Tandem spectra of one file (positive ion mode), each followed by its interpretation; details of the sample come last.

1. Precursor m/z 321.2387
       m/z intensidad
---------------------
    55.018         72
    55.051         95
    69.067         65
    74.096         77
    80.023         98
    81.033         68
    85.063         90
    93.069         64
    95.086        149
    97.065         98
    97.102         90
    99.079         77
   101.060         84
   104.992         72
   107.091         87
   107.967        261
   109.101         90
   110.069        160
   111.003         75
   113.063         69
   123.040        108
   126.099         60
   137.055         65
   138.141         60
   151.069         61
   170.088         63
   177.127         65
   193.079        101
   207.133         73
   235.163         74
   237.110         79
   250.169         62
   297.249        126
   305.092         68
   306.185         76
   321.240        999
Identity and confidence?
Low-mass fragments fit 109.101 C8H13+, 97.102 C7H13+, 95.086 C7H11+, 93.069 C7H9+, 74.096 C4H12N+, 55.018 C3H3O+. RT = 16.1 min

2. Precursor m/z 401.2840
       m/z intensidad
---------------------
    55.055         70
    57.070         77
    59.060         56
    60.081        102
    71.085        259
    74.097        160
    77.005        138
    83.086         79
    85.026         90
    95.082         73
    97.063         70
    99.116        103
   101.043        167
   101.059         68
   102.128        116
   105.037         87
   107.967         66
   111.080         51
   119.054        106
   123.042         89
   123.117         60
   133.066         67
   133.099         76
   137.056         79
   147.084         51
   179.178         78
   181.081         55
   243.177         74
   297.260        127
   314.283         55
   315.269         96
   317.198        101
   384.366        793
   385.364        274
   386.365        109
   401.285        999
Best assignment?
Low-mass fragments fit 123.117 C9H15+, 102.128 C6H16N+, 99.116 C7H15+, 83.086 C6H11+, 74.097 C4H12N+, 71.085 C5H11+, 60.081 C3H10N+, 59.060 C2H7N2+, 57.070 C4H9+, 55.055 C4H7+. RT = 16.2 min

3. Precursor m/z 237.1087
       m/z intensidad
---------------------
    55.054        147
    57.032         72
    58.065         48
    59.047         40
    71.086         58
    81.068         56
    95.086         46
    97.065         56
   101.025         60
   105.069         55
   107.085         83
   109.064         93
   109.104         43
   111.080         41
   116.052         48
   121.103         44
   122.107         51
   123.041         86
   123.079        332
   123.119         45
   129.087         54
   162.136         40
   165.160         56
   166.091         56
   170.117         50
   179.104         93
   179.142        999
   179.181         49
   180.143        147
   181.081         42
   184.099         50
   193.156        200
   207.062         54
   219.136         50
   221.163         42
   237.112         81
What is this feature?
Best ion formula, uncertain: C11H18NaO4+. The call may need more than this one scan. Some main peaks are unassigned, so the spectrum may be mixed. RT = 16.1 min

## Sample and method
Species named by the depositors: Homo sapiens
Mass spectrometer: 6545 Q-TOF LC/MS
Data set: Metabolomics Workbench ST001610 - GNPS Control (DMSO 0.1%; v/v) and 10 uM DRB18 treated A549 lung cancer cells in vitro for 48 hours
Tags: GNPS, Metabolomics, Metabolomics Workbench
